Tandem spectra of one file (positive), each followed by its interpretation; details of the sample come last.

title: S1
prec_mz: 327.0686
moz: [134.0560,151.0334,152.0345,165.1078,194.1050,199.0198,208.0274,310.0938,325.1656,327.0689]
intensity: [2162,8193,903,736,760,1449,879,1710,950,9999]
Composition C12H16NaO9+; not identified further. A better scan would help confirm this. Retention time: 1.1 min.

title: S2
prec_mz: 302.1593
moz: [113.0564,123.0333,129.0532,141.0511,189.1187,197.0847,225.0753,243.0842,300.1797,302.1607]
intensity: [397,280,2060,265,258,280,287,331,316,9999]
Best ion formula, uncertain: C14H24NO6+. A better scan would help confirm this. Retention time: 1.1 min.
Peak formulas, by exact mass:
- 129.0532 C6H9O3+
- 225.0753 C11H13O5+
- 243.0842 C11H15O6+
- 302.1607 C14H24NO6+ (precursor)

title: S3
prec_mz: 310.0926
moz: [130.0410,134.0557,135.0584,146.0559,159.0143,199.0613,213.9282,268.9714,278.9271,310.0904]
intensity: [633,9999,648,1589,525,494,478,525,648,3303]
Best ion formula, uncertain: C14H16NO7+. Retention time: 1.1 min.

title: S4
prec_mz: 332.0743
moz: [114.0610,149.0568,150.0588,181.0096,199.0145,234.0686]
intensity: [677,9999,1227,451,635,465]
Best ion formula, uncertain: C14H15NNaO7+. Another ion of the same compound would help confirm this. Retention time: 1.1 min.
Peak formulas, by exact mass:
- 149.0568 C7H10NaO2+
- 181.0096 C6H6NaO5+

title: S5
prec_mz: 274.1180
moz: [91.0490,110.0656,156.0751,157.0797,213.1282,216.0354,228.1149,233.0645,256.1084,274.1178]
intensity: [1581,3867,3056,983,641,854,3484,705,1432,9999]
C14H16N3O3+; most likely C14H15N3O3 as [M+H]+. No structure assigned. Retention time: 1.2 min.

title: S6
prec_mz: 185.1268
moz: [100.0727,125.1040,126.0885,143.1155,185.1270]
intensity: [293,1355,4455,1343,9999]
Composition C9H17N2O2+; not identified further. A better scan would help confirm this. Retention time: 1.2 min.

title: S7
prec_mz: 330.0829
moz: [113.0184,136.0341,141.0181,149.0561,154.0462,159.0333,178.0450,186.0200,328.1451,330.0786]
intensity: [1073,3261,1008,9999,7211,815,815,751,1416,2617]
Best ion formula, uncertain: C13H16NO9+. A better scan would help confirm this. Some main peaks are unassigned, so the spectrum may be mixed. Retention time: 1.3 min.

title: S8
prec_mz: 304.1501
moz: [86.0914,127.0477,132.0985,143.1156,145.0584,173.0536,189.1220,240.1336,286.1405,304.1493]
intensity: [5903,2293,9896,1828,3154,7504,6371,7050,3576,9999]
C12H22N3O6+; most likely C12H21N3O6 as [M+H]+. No structure assigned. Class: Polypeptides. Retention time: 1.3 min.
Possible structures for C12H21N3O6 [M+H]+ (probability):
- Asp-Gly-Leu, CC(C)CC(NC(=O)CNC(=O)C(N)CC(=O)O)C(=O)O, p=0.16
- Asp-Gly-Ile, CCC(C)C(NC(=O)CNC(=O)C(N)CC(=O)O)C(=O)O, p=0.09
- none of these, p=0.75
Peak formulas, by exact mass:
- 143.1156 C7H15N2O+
- 145.0584 C5H9N2O3+
- 173.0536 C6H9N2O4+
- 189.1220 C8H17N2O3+
- 240.1336 C11H18N3O3+
- 286.1405 C12H20N3O5+
- 304.1493 C12H22N3O6+ (precursor)

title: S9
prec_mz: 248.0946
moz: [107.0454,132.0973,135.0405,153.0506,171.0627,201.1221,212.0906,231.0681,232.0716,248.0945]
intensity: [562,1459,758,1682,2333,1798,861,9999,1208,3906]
Best ion formula, uncertain: C10H18NO4S+. A better scan would help confirm this. Retention time: 1.3 min.
Peak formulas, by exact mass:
- 171.0627 C8H11O4+
- 212.0906 C10H14NO4+
- 231.0681 C10H15O4S+
- 248.0945 C10H18NO4S+ (precursor)

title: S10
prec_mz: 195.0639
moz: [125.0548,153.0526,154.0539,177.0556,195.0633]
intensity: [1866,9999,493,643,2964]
[M+H]+ of C10H10O4; a weak lead is Vanillin acetate, COc1cc(C=O)ccc1OC(C)=O or something close to it. Retention time: 1.3 min.
Possible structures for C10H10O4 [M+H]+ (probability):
- Vanillin acetate, COc1cc(C=O)ccc1OC(C)=O, p=0.19
- none of these, p=0.81
Peak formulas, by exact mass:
- 153.0526 C8H9O3+
- 177.0556 C10H9O3+
- 195.0633 C10H11O4+ (precursor)

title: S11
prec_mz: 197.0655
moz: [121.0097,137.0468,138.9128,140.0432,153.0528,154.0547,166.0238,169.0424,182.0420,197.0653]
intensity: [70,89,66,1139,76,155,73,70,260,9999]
[M+H]+ of C7H8N4O3; a weak lead is 1,7-dimethyluric acid, Cn1c(=O)[nH]c2[nH]c(=O)n(C)c2c1=O or something close to it. Retention time: 1.4 min.
Possible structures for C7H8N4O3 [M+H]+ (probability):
- 1,7-dimethyluric acid, Cn1c(=O)[nH]c2[nH]c(=O)n(C)c2c1=O, p=0.33
- 1,9-dimethyluric acid, Cn1c(=O)[nH]c2c([nH]c(=O)n2C)c1=O, p=0.07
- none of these, p=0.60
Peak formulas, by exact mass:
- 140.0432 C5H6N3O2+
- 166.0238 C6H4N3O3+
- 197.0653 C7H9N4O3+ (precursor)

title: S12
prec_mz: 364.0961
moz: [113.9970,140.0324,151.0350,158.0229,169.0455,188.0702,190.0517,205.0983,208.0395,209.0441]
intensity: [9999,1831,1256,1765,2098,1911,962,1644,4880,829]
[M+H]+ of C16H17N3O5S; a weak lead is cefadroxil, CC1=C(C(=O)O)N2C(=O)C(NC(=O)C(N)c3ccc(O)cc3)C2SC1 or something close to it. Retention time: 1.4 min.
Possible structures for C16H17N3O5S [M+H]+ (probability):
- cefadroxil, CC1=C(C(=O)O)N2C(=O)C(NC(=O)C(N)c3ccc(O)cc3)C2SC1, p=0.63
- CC1C=C(C(=O)O)N2C(=O)C(NC(=O)C(N)c3ccc(O)cc3)C2S1, p=0.03
- none of these, p=0.34
Peak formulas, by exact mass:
- 140.0324 C6H6NO3+
- 151.0350 C3H7N2O5+
- 188.0702 C11H10NO2+
- 190.0517 C7H12NO3S+
- 205.0983 C11H13N2O2+

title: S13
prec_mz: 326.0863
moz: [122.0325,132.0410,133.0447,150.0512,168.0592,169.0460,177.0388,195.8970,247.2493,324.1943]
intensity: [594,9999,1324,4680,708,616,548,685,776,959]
Best ion formula, uncertain: C14H16NO8+. Retention time: 1.4 min.
Peak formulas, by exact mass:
- 177.0388 C6H9O6+

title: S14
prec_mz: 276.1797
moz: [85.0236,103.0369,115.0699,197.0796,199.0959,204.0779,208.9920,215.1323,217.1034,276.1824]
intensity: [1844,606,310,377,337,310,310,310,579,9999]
Composition C13H26NO5+; not identified further. A better scan would help confirm this. Retention time: 1.5 min.

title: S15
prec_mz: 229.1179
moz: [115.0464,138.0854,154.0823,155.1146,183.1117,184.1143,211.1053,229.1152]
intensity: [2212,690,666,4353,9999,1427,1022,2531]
C10H17N2O4+; most likely C10H16N2O4 as [M+H]+. No structure assigned. A better scan would help confirm this. Retention time: 1.5 min.
Peak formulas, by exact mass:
- 183.1117 C9H15N2O2+
- 211.1053 C10H15N2O3+
- 229.1152 C10H17N2O4+ (precursor)

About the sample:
Species: Homo sapiens
Mass spectrometer: maXis
Clinical group: healthy
Material: urine
Study: DrugMetabolism
MassIVE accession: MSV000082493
